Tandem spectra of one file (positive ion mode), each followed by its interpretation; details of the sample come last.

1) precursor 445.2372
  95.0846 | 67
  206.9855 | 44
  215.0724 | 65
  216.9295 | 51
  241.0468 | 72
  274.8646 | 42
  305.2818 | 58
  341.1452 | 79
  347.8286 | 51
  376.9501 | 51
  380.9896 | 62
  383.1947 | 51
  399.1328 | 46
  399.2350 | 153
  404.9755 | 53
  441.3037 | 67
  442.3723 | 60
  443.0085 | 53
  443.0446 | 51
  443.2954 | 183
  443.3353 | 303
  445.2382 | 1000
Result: No confident formula. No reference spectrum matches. Retention 624 s.

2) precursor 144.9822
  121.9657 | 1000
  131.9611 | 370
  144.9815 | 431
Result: Reads as inorganic or metal-containing ion. (p = 0.80). Retention 586 s.

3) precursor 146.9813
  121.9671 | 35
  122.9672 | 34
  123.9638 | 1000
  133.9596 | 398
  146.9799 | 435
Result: Reads as inorganic or metal-containing ion. (p = 0.80). Retention 607 s.

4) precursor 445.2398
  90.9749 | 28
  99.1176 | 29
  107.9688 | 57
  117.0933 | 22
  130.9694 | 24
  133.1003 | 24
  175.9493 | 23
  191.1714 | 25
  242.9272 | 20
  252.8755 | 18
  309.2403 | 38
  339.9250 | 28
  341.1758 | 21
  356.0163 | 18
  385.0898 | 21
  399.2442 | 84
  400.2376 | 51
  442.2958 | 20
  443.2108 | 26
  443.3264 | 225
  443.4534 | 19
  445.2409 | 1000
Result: No confident formula. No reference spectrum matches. Retention 592 s.

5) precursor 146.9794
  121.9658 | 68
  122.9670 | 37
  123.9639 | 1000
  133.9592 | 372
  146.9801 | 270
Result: Reads as inorganic or metal-containing ion. (p = 0.80). Retention 620 s.

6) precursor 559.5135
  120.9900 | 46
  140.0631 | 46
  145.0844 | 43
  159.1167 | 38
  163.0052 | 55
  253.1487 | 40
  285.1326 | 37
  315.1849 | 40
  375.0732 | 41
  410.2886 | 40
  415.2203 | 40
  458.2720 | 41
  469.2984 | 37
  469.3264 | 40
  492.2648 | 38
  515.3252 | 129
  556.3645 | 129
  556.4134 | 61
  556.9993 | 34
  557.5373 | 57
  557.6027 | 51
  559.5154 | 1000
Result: Ion formula probably C34H68N2NaO2+. Another ion of the same compound would help confirm this. Retention 625 s.

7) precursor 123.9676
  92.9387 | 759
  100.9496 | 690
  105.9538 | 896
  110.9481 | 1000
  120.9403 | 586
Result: Reads as inorganic or metal-containing ion. This scan alone may not settle the call. (p = 0.56). Retention 625 s.

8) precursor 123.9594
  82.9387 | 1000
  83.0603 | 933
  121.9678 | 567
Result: Reads as inorganic or metal-containing ion. This scan alone may not settle the call. (p = 0.55). Retention 620 s.

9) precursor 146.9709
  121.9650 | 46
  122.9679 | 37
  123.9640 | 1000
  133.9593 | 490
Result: Reads as inorganic or metal-containing ion. (p = 0.80). Retention 614 s.

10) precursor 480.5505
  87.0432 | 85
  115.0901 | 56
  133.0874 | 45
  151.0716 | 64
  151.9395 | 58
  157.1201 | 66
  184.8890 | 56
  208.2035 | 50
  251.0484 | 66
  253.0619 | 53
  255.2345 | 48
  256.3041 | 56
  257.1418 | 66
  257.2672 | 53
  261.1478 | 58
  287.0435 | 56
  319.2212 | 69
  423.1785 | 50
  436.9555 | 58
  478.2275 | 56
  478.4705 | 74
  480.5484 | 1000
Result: Ion formula probably C33H70N+. Retention 577 s.

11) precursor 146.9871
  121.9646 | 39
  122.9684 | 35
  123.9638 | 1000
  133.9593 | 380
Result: Reads as inorganic or metal-containing ion. (p = 0.80). Retention 623 s.

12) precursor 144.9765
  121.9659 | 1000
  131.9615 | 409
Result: Reads as inorganic or metal-containing ion. (p = 0.80). Retention 627 s.

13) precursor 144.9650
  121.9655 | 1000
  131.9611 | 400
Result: Reads as inorganic or metal-containing ion. (p = 0.80). Retention 621 s.

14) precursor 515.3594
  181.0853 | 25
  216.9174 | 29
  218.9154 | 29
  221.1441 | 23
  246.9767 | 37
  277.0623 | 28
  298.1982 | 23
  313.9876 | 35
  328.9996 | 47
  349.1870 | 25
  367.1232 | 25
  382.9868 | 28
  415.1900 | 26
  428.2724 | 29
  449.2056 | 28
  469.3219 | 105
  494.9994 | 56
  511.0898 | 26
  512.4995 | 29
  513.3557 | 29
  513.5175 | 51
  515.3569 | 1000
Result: Ion formula probably C28H51O8+. This scan alone may not settle the call. Retention 600 s.

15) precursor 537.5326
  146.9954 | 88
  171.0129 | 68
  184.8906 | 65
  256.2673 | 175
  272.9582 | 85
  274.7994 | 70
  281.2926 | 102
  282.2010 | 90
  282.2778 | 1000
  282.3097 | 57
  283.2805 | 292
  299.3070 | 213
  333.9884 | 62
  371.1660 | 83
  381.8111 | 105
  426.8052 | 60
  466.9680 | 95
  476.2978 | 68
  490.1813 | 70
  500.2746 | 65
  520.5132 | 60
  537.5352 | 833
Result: Tentatively N-[2-(hexadecanoylamino)ethyl]hexadecanamide, CCCCCCCCCCCCCCCC(=O)NCCNC(=O)CCCCCCCCCCCCCCC or a related isomer (C34H68N2O2, [M+H]+). This scan alone may not settle the call. (p = 0.57). Retention 626 s.
Fragment ions: 282.2778 C18H36NO+; 299.3070 C18H39N2O+; 537.5352 C34H69N2O2+ (precursor)
Structure candidates for C34H68N2O2 [M+H]+, most likely first: 0.57 N-[2-(hexadecanoylamino)ethyl]hexadecanamide, CCCCCCCCCCCCCCCC(=O)NCCNC(=O)CCCCCCCCCCCCCCC; 0.43 none of these

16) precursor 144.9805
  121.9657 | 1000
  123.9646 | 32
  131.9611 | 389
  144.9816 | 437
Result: Reads as inorganic or metal-containing ion. (p = 0.80). Retention 605 s.

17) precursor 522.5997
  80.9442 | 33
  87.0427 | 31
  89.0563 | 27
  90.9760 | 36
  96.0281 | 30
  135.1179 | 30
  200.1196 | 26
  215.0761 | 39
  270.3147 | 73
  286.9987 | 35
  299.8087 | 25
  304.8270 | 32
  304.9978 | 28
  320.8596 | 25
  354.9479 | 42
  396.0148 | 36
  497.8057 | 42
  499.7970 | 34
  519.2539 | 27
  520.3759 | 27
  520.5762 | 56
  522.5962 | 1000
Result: Ion formula probably C36H76N+. This scan alone may not settle the call. Retention 617 s.

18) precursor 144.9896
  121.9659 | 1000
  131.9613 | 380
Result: Reads as inorganic or metal-containing ion. This scan alone may not settle the call. (p = 0.62). Retention 625 s.

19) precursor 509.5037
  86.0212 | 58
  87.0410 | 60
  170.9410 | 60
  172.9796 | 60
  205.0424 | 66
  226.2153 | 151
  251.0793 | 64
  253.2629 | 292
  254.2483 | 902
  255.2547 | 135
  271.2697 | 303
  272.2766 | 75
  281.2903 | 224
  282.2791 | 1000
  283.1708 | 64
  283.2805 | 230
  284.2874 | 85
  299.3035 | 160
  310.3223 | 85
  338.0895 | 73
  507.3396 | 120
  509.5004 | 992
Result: [M+H]+ of C32H64N2O2; probably N-[2-(tetradecanoylamino)ethyl]hexadecanamide, CCCCCCCCCCCCCCCC(=O)NCCNC(=O)CCCCCCCCCCCCC or a near isomer. Likely class: Fatty Acyls. (p = 0.74). Retention 582 s.
Fragment ions: 226.2153 C14H28NO+; 253.2629 C16H33N2+; 254.2483 C16H32NO+; 282.2791 C18H36NO+; 299.3035 C18H39N2O+; 509.5004 C32H65N2O2+ (precursor)
Structure candidates for C32H64N2O2 [M+H]+, most likely first: 0.74 N-[2-(tetradecanoylamino)ethyl]hexadecanamide, CCCCCCCCCCCCCCCC(=O)NCCNC(=O)CCCCCCCCCCCCC; 0.26 none of these

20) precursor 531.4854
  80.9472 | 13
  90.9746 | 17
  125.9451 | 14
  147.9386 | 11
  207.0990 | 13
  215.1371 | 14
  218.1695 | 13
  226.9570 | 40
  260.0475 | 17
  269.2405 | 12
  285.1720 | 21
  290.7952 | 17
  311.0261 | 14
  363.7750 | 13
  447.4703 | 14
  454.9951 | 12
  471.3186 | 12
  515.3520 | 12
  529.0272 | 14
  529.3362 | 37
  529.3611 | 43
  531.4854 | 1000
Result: Ion formula C32H64N2NaO2+; adduct and structure open. Another ion of the same compound would help confirm this. Retention 582 s.

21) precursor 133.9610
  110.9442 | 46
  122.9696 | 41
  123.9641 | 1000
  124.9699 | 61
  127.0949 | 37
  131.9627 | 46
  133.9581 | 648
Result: Reads as inorganic or metal-containing ion. (p = 0.80). Retention 609 s.

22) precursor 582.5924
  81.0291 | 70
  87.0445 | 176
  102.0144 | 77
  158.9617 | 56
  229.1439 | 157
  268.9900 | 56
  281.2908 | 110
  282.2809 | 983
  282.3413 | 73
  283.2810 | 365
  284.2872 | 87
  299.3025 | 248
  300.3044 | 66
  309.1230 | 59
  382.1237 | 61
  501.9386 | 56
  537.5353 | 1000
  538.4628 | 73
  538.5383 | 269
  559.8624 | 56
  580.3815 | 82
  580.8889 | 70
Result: Ion formula probably C36H76N3O2+. This scan alone may not settle the call. Retention 628 s.

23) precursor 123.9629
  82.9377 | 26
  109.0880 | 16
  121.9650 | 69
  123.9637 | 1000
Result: Reads as inorganic or metal-containing ion. (p = 0.80). Retention 606 s.

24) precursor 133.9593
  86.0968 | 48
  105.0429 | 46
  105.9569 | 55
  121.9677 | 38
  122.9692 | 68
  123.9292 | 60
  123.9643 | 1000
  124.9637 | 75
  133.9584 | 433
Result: Reads as inorganic or metal-containing ion. (p = 0.80). Retention 606 s.

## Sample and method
Instrument: maXis
Study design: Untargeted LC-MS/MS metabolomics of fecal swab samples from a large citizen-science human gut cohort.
This injection: run type: blank
Dataset: AmericanGut3K dataset
